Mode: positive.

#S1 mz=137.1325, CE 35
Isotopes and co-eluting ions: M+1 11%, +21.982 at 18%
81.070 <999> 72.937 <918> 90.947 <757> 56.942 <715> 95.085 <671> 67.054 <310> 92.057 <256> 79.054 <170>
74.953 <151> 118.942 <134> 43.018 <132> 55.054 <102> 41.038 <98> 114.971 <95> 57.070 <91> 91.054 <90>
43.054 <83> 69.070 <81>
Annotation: Ion formula C10H17+; adduct and structure open. Some main peaks are unassigned, so the spectrum may be mixed. RT 0.8 min.

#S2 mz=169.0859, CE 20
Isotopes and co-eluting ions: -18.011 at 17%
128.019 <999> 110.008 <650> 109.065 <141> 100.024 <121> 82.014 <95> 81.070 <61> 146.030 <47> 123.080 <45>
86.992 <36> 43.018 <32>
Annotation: Ion formula C9H13O3+; adduct and structure open. A better scan would help confirm this. Some main peaks are unassigned, so the spectrum may be mixed. RT 0.9 min.

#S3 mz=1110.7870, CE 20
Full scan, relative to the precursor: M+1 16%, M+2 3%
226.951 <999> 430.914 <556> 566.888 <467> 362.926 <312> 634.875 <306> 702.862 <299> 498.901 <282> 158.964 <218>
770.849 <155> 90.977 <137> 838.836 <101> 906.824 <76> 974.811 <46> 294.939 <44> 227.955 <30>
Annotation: Likely salt cluster ion: C16H12O28F6Na15+. RT 1.0 min.

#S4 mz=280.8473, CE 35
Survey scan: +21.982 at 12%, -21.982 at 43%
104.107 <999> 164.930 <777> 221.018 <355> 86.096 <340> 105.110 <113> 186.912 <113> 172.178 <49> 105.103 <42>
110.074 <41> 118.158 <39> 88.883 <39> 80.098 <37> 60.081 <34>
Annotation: No formula scored well. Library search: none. RT 1.2 min.

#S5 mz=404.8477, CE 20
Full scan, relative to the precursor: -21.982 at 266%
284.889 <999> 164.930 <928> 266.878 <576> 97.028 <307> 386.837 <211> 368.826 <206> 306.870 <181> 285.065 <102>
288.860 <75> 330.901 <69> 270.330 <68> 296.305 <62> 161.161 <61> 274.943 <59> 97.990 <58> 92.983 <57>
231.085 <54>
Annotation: Likely inorganic or metal-containing ion. RT 1.4 min.

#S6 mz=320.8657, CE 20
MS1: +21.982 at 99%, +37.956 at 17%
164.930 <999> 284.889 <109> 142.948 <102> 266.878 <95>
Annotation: Likely inorganic or metal-containing ion. RT 1.4 min.

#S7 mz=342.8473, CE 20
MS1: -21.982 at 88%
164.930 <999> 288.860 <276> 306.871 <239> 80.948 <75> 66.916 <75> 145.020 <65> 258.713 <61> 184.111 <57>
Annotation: Likely inorganic or metal-containing ion. RT 1.4 min.

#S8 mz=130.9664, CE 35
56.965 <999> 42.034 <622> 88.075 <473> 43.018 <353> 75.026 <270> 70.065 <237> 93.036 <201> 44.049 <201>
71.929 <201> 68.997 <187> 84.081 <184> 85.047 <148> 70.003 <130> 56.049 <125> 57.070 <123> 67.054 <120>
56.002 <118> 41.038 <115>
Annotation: No formula scored well. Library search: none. RT 2.2 min.

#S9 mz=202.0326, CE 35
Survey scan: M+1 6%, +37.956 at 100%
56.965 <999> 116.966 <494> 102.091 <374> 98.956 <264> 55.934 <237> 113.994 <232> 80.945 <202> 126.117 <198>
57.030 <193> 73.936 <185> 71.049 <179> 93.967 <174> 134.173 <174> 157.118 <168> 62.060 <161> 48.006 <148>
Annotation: By mass alone: 62.060 C2H8NO+. No formula scored well. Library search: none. RT 2.2 min.

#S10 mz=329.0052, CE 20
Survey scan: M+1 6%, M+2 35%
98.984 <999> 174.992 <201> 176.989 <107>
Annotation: Ion formula probably C9H19Cl3O4P+. What was isolated is the M+2 isotope of that ion. RT 2.7 min.

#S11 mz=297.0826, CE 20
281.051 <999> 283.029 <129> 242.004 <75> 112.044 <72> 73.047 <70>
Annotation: Likely siloxane background ion. RT 3.4 min.

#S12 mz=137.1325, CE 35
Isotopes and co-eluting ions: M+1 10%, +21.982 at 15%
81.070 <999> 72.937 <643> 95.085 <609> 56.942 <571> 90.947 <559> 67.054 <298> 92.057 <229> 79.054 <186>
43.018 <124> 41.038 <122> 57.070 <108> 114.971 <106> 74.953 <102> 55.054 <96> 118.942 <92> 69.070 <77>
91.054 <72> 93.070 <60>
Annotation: Ion formula C10H17+; adduct and structure open. Some main peaks are unassigned, so the spectrum may be mixed. RT 3.5 min.

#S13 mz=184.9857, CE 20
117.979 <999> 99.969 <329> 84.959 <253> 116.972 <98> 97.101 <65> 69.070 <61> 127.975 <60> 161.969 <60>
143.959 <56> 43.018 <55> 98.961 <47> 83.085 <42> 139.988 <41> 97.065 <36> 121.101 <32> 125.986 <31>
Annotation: Likely inorganic or metal-containing ion. A better scan would help confirm this. RT 7.7 min.

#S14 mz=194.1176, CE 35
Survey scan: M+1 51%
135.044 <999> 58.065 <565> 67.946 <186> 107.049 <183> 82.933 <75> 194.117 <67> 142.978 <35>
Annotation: Mass differences fit C3H9N to 135.044. By mass alone: 107.049 C7H7O+, 58.065 C3H8N+. No formula scored well. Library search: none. RT 8.2 min.

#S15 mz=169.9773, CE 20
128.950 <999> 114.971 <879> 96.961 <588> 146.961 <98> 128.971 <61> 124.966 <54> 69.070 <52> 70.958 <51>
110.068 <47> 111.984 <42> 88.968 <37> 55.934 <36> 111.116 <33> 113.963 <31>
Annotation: Likely inorganic or metal-containing ion. RT 8.9 min.

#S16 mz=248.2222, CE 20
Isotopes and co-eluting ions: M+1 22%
106.086 <999>(C4H12NO2+) 248.222 <58>(C13H30NO3+ precursor) 57.070 <57>(C4H9+) 46.065 <45>(C2H8N+)
Annotation: Ion C13H30NO3+, likely [M+H]+ of C13H29NO3; structure open. RT 10.1 min.

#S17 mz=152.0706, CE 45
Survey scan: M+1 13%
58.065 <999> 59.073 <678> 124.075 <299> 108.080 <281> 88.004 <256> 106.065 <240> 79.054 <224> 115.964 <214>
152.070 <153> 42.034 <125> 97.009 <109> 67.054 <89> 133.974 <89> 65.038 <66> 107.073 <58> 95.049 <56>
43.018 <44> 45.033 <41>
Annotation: Ion formula probably C8H10NO2+. RT 10.2 min.

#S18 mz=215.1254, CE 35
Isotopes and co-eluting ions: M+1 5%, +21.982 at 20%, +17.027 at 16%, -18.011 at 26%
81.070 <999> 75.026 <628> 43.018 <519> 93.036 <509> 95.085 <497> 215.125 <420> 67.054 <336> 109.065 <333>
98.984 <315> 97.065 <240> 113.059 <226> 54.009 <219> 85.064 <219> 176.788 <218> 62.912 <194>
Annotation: By mass alone: 85.064 C5H9O+. No formula scored well. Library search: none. RT 10.3 min.

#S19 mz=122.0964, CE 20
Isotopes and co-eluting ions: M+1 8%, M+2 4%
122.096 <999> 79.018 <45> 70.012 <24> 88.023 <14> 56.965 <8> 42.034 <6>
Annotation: Ion formula C8H12N+; adduct and structure open. A better scan would help confirm this. RT 12.8 min.

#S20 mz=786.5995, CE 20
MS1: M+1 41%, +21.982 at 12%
184.073 <999>(C5H15NO4P+) 786.599 <210>(C44H85NO8P+ precursor)
Annotation: Ion formula probably C44H85NO8P+. Likely class: Glycerophospholipids. A better scan would help confirm this. RT 12.9 min.

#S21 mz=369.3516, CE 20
369.351 <999>(C27H45+ precursor) 123.080 <383> 161.132 <377>(C12H17+) 147.117 <322>(C11H15+) 109.101 <289>(C8H13+) 135.117 <268>(C10H15+) 95.085 <232>(C7H11+) 121.101 <227>(C9H13+)
181.083 <217> 97.065 <204> 99.044 <194> 123.041 <186> 237.110 <168> 149.132 <165>(C11H17+) 175.148 <142>(C13H19+) 123.116 <134>(C9H15+)
189.164 <133>(C14H21+) 113.059 <130>
Annotation: Ion formula probably C27H45+. The spectrum may be mixed. RT 13.7 min.

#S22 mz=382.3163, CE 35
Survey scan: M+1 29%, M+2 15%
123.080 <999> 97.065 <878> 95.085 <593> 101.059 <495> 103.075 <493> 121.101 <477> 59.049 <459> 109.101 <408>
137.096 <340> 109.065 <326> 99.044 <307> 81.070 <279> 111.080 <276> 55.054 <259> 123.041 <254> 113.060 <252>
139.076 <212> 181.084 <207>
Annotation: By mass alone: 139.076 C8H11O2+, 137.096 C9H13O+, 123.080 C8H11O+, 121.101 C9H13+, 113.060 C6H9O2+, 111.080 C7H11O+, 109.101 C8H13+, 109.065 C7H9O+, 103.075 C5H11O2+, 101.059 C5H9O2+, 99.044 C5H7O2+, 97.065 C6H9O+, 95.085 C7H11+, 81.070 C6H9+, 59.049 C3H7O+, 55.054 C4H7+. No formula scored well. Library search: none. RT 13.8 min.

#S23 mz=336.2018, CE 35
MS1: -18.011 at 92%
97.065 <999>(C6H9O+) 123.080 <928>(C8H11O+) 101.060 <674>(C5H9O2+) 115.075 <449>(C6H11O2+) 109.065 <402>(C7H9O+) 95.085 <300>(C7H11+) 111.044 <272>(C6H7O2+) 99.044 <239>(C5H7O2+)
137.096 <235>(C9H13O+) 109.101 <225>(C8H13+) 121.101 <224>(C9H13+) 81.070 <206>(C6H9+) 69.070 <198>(C5H9+) 59.049 <183>(C3H7O+) 125.059 <170>(C7H9O2+) 169.086 <152>(C9H13O3+)
113.059 <146>(C6H9O2+) 107.086 <140>(C8H11+)
Annotation: Ion C15H30NO7+, likely [M+NH4]+ of C15H26O7; structure open. RT 14.0 min.

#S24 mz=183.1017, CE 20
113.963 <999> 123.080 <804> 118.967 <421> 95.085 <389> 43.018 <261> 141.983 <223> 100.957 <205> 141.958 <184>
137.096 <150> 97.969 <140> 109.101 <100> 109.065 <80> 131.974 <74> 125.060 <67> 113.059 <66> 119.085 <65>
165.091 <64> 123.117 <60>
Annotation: Ion C10H15O3+, likely [M+H]+ of C10H14O3; structure open. Some main peaks are unassigned, so the spectrum may be mixed. The spectrum may be mixed. RT 14.2 min.

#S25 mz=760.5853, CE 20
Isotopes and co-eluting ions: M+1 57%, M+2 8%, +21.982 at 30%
184.073 <999>(C5H15NO4P+) 760.583 <187>(C42H83NO8P+ precursor)
Annotation: Ion C42H83NO8P+, likely [M+H]+ of C42H82NO8P; structure open. Likely class: Glycerophospholipids. A better scan would help confirm this. RT 14.3 min.

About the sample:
Source: Homo sapiens
Mass spectrometer: Thermo Orbitrap Fusion Lumos Tribrid
Run details: material: CAR-T cells; method: reversed-phase positive mode; health: leukemia, short-term responder to CD19 CAR T therapy; treatment: untreated control; outcome: Short term responders
Project: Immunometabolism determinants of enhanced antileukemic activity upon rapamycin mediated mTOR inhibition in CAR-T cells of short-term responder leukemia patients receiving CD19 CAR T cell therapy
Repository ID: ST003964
